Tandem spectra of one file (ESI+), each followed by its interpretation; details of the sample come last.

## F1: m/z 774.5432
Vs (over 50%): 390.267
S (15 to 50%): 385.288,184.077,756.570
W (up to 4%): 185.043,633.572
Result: Ion formula probably C45H77NO7P+. A better scan would help confirm this. Estimated probability 0.69. Retention 1200 s.

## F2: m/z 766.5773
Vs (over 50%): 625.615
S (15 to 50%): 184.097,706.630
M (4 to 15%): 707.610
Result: Ion formula probably C44H81NO7P+. A better scan would help confirm this. Retention 1200 s.

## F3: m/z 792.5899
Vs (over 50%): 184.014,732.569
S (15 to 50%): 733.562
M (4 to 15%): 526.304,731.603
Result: Ion formula probably C46H83NO7P+. Retention 1202 s.

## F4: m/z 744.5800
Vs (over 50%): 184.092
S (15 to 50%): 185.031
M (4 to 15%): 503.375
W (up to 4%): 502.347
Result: Ion formula probably C42H81NO7P+. What was isolated is the M+2 isotope of that ion. Retention 1203 s.

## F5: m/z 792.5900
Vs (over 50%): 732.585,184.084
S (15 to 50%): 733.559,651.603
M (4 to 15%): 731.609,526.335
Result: Ion formula probably C46H83NO7P+. Estimated probability 0.61. Retention 1214 s.
Fragment ions: 732.585: C45H81O5P+•

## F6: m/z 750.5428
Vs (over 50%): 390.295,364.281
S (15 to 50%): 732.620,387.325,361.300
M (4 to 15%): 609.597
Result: Ion formula probably C43H77NO7P+. A better scan would help confirm this. Retention 1226 s.

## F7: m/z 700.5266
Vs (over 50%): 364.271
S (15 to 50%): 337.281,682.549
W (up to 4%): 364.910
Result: The ion is C39H75NO7P+. A better scan would help confirm this. Retention 1238 s.

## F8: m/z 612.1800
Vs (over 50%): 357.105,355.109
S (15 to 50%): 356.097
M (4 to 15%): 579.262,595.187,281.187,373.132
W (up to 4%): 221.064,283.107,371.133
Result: Likely siloxane background ion. A better scan would help confirm this. Estimated probability 0.88. Retention 1242 s.

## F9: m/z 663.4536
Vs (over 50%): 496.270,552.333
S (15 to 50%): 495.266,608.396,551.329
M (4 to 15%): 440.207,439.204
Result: [M+H]+ of C42H63O4P, probably Tris(2,4-di-tert-butylphenyl)phosphate, CC(C)(C)c1ccc(OP(=O)(Oc2ccc(C(C)(C)C)cc2C(C)(C)C)Oc2ccc(C(C)(C)C)cc2C(C)(C)C)c(C(C)(C)C)c1. Retention 1275 s.

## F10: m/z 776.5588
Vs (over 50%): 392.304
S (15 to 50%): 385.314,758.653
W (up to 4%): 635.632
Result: Probably PE 40:5, C45H80NO8P, as [M+H-H2O]+. Estimated probability 0.72. Retention 1295 s.

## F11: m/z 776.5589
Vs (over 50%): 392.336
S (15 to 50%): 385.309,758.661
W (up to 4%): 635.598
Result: Ion formula probably C45H79NO7P+. Retention 1304 s.

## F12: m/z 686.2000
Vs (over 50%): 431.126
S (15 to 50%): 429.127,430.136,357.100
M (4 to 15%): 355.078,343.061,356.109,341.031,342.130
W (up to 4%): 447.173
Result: Likely siloxane background ion. A better scan would help confirm this. Estimated probability 0.93. Retention 1306 s.

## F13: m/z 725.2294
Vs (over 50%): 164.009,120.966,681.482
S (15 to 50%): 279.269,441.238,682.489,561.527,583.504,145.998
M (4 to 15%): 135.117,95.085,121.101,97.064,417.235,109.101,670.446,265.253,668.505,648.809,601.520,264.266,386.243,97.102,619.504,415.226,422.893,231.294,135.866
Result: Ion formula probably C33H41O18+. A better scan would help confirm this. Much of the strong signal is not assigned to this ion. Retention 1310 s.

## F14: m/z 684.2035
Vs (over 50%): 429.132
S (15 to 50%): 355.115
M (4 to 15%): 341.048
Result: Likely siloxane background ion. A better scan would help confirm this. Estimated probability 0.93. Retention 1314 s.

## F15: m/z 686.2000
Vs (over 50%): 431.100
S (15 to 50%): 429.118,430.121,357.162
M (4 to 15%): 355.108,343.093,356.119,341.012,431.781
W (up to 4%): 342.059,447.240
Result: Likely siloxane background ion. A better scan would help confirm this. Estimated probability 0.93. Retention 1315 s.

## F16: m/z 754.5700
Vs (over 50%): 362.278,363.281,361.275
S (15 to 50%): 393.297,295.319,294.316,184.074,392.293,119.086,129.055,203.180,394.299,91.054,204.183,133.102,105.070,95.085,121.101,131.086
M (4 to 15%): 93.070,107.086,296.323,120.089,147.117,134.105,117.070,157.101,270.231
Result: Ion formula probably C43H81NO7P+. A better scan would help confirm this. Estimated probability 0.60. Retention 1317 s.
Fragment ions: 361.275: C23H37O3+; 294.316: C20H40N+; 203.180: C15H23+; 184.074: C5H15NO4P+; 157.101: C12H13+; 147.117: C11H15+; 133.102: C10H13+; 131.086: C10H11+; 129.055: C6H9O3+; 121.101: C9H13+; 119.086: C9H11+; 117.070: C9H9+; 107.086: C8H11+; 105.070: C8H9+; 95.085: C7H11+; 93.070: C7H9+; 91.054: C7H7+

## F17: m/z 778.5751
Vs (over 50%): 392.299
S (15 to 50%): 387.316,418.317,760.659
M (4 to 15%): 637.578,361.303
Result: Ion formula probably C45H81NO7P+. Retention 1323 s.

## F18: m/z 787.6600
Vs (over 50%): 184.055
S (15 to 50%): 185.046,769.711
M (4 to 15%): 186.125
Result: Ion formula probably C45H90N2O6P+. What was isolated is the M+2 isotope of that ion. Retention 1339 s.

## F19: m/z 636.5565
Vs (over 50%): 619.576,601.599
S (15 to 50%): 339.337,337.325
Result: Ion formula probably C39H74NO5+. A better scan would help confirm this. Much of the strong signal is not assigned to this ion. Retention 1352 s.

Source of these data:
Acquired on: LTQ Velos ETD
Run type: pooled QC
Method: LC-MS/MS lipidomics, positive mode
Data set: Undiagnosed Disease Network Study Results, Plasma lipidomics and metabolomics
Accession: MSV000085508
